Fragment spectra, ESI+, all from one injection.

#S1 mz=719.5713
184.0736	100	C5H15NO4P+
86.0971	17	C5H12N+
125.0002	11
719.5682	7	C39H80N2O7P+ precursor
60.0817	4
59.0502	4
185.0771	3
-> C39H80N2O7P+; most likely C39H79N2O7P as [M+H]+. No structure assigned. Confidence 0.87. Observed at 12.0 min.

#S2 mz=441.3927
59.0613	100
129.0551	45	C6H9O3+
91.9311	41
111.0445	38	C6H7O2+
71.0863	35	C5H11+
147.0656	34	C6H11O4+
101.0602	31	C5H9O2+
57.0708	27	C4H9+
85.1018	18	C6H13+
241.1794	6	C14H25O3+
-> C27H53O4+; most likely C27H52O4 as [M+H]+. No structure assigned. Likely class: Fatty Acyls. Confidence 0.89. Observed at 12.1 min.
Possible structures for C27H52O4 [M+H]+ (probability): CCCCCCCCCCCCCOC(=O)CCCCC(=O)OCCCCCCCC (in silico): 14% | none of these: 86%

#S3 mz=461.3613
59.0612	100
71.0863	44	C5H11+
85.1019	44	C6H13+
149.0234	41	C8H5O3+
57.0707	37	C4H9+
102.1283	37
91.9326	4
309.1756	4
225.8036	4
131.0828	3
-> C29H49O4+; most likely C29H48O4 as [M+H]+. No structure assigned. Confidence 0.85. Observed at 12.1 min.
Possible structures for C29H48O4 [M+H]+ (probability): CC(C)CCCCCCCCOC(=O)c1ccccc1C(=O)OCCCCCCCC(C)C: 10% | 1-O-decyl 2-O-undecyl benzene-1,2-dicarboxylate, CCCCCCCCCCCOC(=O)c1ccccc1C(=O)OCCCCCCCCCC: 8% | CC(C)CCCCCCCCCCOC(=O)c1ccccc1C(=O)OCCCCCC(C)C: 5% | 1-O-decyl 2-O-(9-methyldecyl) benzene-1,2-dicarboxylate, CCCCCCCCCCOC(=O)c1ccccc1C(=O)OCCCCCCCCC(C)C: 4% | 2-O-(8-methylnonyl) 1-O-undecyl benzene-1,2-dicarboxylate, CCCCCCCCCCCOC(=O)c1ccccc1C(=O)OCCCCCCCC(C)C: 3% | none of these: 70%

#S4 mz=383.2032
383.2043	100	C18H32NaO7+ precursor
103.0760	25	C5H11O2+ from *C(=O)OCCCC
81.0707	18	C6H9+
59.0613	10
327.1420	9	C14H24NaO7+ (loss of C4H8)
87.0450	8	C4H7O2+
95.0862	4	C7H11+
83.0865	4	C6H11+
107.0500	4	C7H7O+
59.0501	4	C3H7O+
-> [M+Na]+ of C18H32O7, probably Tributyl citrate, CCCCOC(=O)CC(O)(CC(=O)OCCCC)C(=O)OCCCC. Likely class: Carboxylic acids and derivatives. This ion alone may not settle the call. Confidence 0.72. Observed at 12.1 min.

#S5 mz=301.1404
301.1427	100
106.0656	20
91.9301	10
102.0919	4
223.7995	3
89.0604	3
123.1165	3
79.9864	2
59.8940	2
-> Small ions: 106.0656 C7H8N+, 89.0604 C4H9O2+. Observed at 12.1 min.

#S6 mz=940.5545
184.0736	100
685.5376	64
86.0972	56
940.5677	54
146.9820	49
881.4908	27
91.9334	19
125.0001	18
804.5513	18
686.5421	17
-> Mass differences fit C3H9N to 881.4908. Small ions: 86.0972 C5H12N+. Observed at 12.1 min.

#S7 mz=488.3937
327.2535	100	C19H35O4+
57.0708	48	C4H9+
127.1121	36	C8H15O+
109.1017	11	C8H13+
328.2579	10
91.9323	6
67.0552	5	C5H7+
-> Best ion formula, uncertain: C27H54NO6+. Observed at 12.2 min.

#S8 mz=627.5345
627.5358	100	C41H71O4+ precursor
341.3056	48	C21H41O3+
91.0549	37	C7H7+
81.0706	36	C6H9+
95.0862	35	C7H11+
71.0863	33	C5H11+
67.0551	31	C5H7+
57.0708	30	C4H9+
85.1019	22	C6H13+
105.0704	21	C8H9+
-> Best ion formula, uncertain: C41H71O4+. Confidence 0.51. Observed at 12.2 min.

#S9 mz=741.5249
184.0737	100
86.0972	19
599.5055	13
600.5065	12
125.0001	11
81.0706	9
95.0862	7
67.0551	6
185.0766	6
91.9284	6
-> Best ion formula, uncertain: C41H75NO8P+. Likely class: Glycerophospholipids. What was isolated is the M+1 isotope of that ion. Confidence 0.87. Observed at 12.2 min.

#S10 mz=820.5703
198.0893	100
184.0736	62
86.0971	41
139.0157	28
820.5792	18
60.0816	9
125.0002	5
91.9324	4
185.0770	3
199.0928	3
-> Small ions: 86.0971 C5H12N+, 60.0816 C3H10N+. Observed at 12.2 min.

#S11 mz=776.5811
184.0737	100	C5H15NO4P+
86.0971	21	C5H12N+
125.0003	10	C2H6O4P+
776.5808	10	C42H83NO9P+ precursor
60.0817	4
-> C42H83NO9P+; most likely C42H82NO9P as [M+H]+. No structure assigned. Likely class: Glycerophospholipids. Confidence 0.85. Observed at 12.3 min.

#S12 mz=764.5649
184.0736	100	C5H15NO4P+
86.0971	20	C5H12N+
125.0002	12	C2H6O4P+
764.5585	6	C44H79NO7P+ precursor
185.0770	6
60.0817	3
-> C44H79NO7P+; most likely C44H78NO7P as [M+H]+. No structure assigned. Confidence 0.78. Observed at 12.3 min.

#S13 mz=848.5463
184.0737	100
86.0971	31	C5H12N+
146.9820	14	C2H5NaO4P+
629.5122	13
848.5505	13	C45H80NNaO10P+ precursor
125.0003	11
630.5145	5
789.4811	5
60.0817	5	C3H10N+
91.9320	4
-> Best ion formula, uncertain: C45H80NNaO10P+. This ion alone may not settle the call. Confidence 0.69. Observed at 12.3 min.

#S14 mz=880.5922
184.0736	100	C5H15NO4P+
603.5356	91	C39H71O4+
81.0707	25	C6H9+
95.0862	21	C7H11+
604.5383	20
86.0971	18
67.0550	17	C5H7+
71.0864	10	C5H11+
125.0002	10	C2H6O4P+
109.1017	9	C8H13+
-> The ion is C45H87NO13P+. Likely class: Glycerophospholipids. This scan alone may not settle the call. Confidence 0.93. Observed at 12.3 min.

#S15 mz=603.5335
603.5355	100	C39H71O4+ precursor
81.0706	41	C6H9+
95.0862	38	C7H11+
67.0551	36	C5H7+
71.0863	20	C5H11+
57.0708	15	C4H9+
109.1015	14	C8H13+
427.2530	13
85.1020	12	C6H13+
69.0708	11	C5H9+
-> Best ion formula, uncertain: C39H71O4+. Observed at 12.3 min.

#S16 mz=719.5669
184.0736	100	C5H15NO4P+
86.0971	22	C5H12N+
125.0002	10	C2H6O4P+
719.5681	10	C39H80N2O7P+ precursor
59.0501	9	C3H7O+
185.0770	4
-> C39H80N2O7P+; most likely C39H79N2O7P as [M+H]+. No structure assigned. Confidence 0.86. Observed at 12.3 min.

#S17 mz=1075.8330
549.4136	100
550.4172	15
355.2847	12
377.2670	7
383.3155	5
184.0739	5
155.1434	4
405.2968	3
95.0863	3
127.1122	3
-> The ion is C62H116NaO12+. Much of the strong signal is not assigned to this ion. Observed at 12.4 min.

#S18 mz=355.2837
355.2849	100	C21H39O4+ precursor
57.0708	69	C4H9+
103.0760	68	C5H11O2+
127.1121	34	C8H15O+
71.0864	31	C5H11+
95.0862	26	C7H11+
155.1434	24	C10H19O+
81.0707	21	C6H9+
85.1019	18	C6H13+
59.0501	15	C3H7O+
-> The ion is C21H39O4+. This scan alone may not settle the call. Confidence 0.96. Observed at 12.4 min.

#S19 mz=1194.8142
219.1745	100	C15H23O+ from *Cc1cc(C(C)(C)C)c(O)c(C(C)(C)C)c1
259.1694	63	C17H23O2+
163.1119	60	C11H15O+
563.2281	54
1194.8208	44	C73H112NO12+ precursor
731.4160	40	C44H59O9+
107.0497	38	C7H7O+ hydroxybenzyl
675.3526	32	C40H51O9+
619.2909	31
260.1728	26
-> [M+NH4]+ of C73H108O12, probably Antioxidant 1010, CC(C)(C)c1cc(CCC(=O)OCC(COC(=O)CCc2cc(C(C)(C)C)c(O)c(C(C)(C)C)c2)(COC(=O)CCc2cc(C(C)(C)C)c(O)c(C(C)(C)C)c2)COC(=O)CCc2cc(C(C)(C)C)c(O)c(C(C)(C)C)c2)cc(C(C)(C)C)c1O. This ion alone may not settle the call. Confidence 0.87. Observed at 12.4 min.

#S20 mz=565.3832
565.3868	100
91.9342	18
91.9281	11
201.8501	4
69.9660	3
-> Best ion formula, uncertain: C31H58KO6+. This ion alone may not settle the call. Observed at 12.4 min.

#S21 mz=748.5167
184.0737	100	C5H15NO4P+
361.2738	57	C23H37O3+
69.0707	32	C5H9+
81.0705	31	C6H9+
388.2612	26	C20H39NO4P+
67.0553	26	C5H7+
79.0553	22	C6H7+
93.0707	22	C7H9+
95.0863	20	C7H11+
198.0898	19	C6H17NO4P+
-> Best ion formula, uncertain: C39H75NO10P+. Observed at 12.4 min.

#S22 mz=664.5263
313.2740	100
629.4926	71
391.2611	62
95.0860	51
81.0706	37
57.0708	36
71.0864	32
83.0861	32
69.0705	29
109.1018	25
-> Tentative formulas, best first: C38H70N3O6+ 0.12. Mass differences fit H2O + NH3 to 629.4926. Small ions: 109.1018 C8H13+, 95.0860 C7H11+, 83.0861 C6H11+, 81.0706 C6H9+, 71.0864 C5H11+, 69.0705 C5H9+, 57.0708 C4H9+. Observed at 12.5 min.

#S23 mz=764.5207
623.5040	100
184.0737	88	C5H15NO4P+
624.5073	26
91.0549	20	C7H7+
81.0706	18	C6H9+
95.0862	18	C7H11+
86.0971	17	C5H12N+
67.0551	15	C5H7+
79.0550	14	C6H7+
71.0863	14	C5H11+
-> The ion is C43H75NO8P+. Likely class: Glycerophospholipids. Confidence 0.98. Observed at 12.5 min.

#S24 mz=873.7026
184.0736	100	C5H15NO4P+
758.5712	19	C42H81NO8P+
86.0970	15	C5H12N+
125.0002	7
185.0764	3
-> C49H98N2O8P+; most likely C49H94NO8P as [M+NH4]+. No structure assigned. Confidence 0.72. Observed at 12.5 min.

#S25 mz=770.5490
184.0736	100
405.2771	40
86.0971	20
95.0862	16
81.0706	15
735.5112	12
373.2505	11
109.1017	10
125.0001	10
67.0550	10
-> Small ions: 109.1017 C8H13+, 95.0862 C7H11+, 86.0971 C5H12N+, 81.0706 C6H9+, 67.0550 C5H7+. Observed at 12.6 min.

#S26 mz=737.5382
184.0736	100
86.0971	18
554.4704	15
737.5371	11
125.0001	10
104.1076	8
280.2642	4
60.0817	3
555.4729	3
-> Small ions: 104.1076 C5H14NO+, 86.0971 C5H12N+. Observed at 12.7 min.

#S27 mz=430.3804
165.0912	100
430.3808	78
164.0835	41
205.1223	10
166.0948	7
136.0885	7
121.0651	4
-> Tentative formulas, best first: C27H48N3O+ 0.54. The first would be C27H47N3O as [M+H]+. Under C27H48N3O+: fragments: 164.0835 C8H10N3O+, 136.0885 C7H10N3+, 121.0651 C8H9O+. Observed at 12.7 min.

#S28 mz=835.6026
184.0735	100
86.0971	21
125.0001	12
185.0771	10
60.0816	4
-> Probably PC 40:6, C48H84NO8P, as [M+H]+. What was isolated is the M+1 isotope of that ion. Confidence 0.87. Observed at 12.7 min.

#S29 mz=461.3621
85.1020	100	C6H13+
149.0236	83	C8H5O3+
71.0864	79	C5H11+
57.0708	69	C4H9+
102.1283	22
59.0613	18
99.1177	11	C7H15+
359.0304	4
167.0345	4	C8H7O4+
-> [M+H]+ of C29H48O4; a weak lead is CC(C)CCCCCCCCOC(=O)c1ccccc1C(=O)OCCCCCCCC(C)C or something close to it. Likely class: Benzene and substituted derivatives. Confidence 0.51. Observed at 12.8 min.
Possible structures for C29H48O4 [M+H]+ (probability): CC(C)CCCCCCCCOC(=O)c1ccccc1C(=O)OCCCCCCCC(C)C: 11% | 1-O-decyl 2-O-undecyl benzene-1,2-dicarboxylate, CCCCCCCCCCCOC(=O)c1ccccc1C(=O)OCCCCCCCCCC: 8% | CC(C)CCCCCCCCCCOC(=O)c1ccccc1C(=O)OCCCCCC(C)C: 5% | 1-O-decyl 2-O-(9-methyldecyl) benzene-1,2-dicarboxylate, CCCCCCCCCCOC(=O)c1ccccc1C(=O)OCCCCCCCCC(C)C: 4% | 2-O-(8-methylnonyl) 1-O-undecyl benzene-1,2-dicarboxylate, CCCCCCCCCCCOC(=O)c1ccccc1C(=O)OCCCCCCCC(C)C: 3% | none of these: 69%

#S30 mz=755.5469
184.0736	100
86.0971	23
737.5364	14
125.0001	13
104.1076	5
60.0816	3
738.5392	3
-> Mass differences fit H2O to 737.5364. Small ions: 104.1076 C5H14NO+, 86.0971 C5H12N+. Observed at 12.8 min.

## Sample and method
Organism or sample type: Homo sapiens
Instrument: Q-Exactive
Preparation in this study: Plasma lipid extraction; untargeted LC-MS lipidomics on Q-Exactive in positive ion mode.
Method: positive mode LC-MS, Q-Exactive
Clinical group: early-stage lung cancer
Material: plasma
Dataset: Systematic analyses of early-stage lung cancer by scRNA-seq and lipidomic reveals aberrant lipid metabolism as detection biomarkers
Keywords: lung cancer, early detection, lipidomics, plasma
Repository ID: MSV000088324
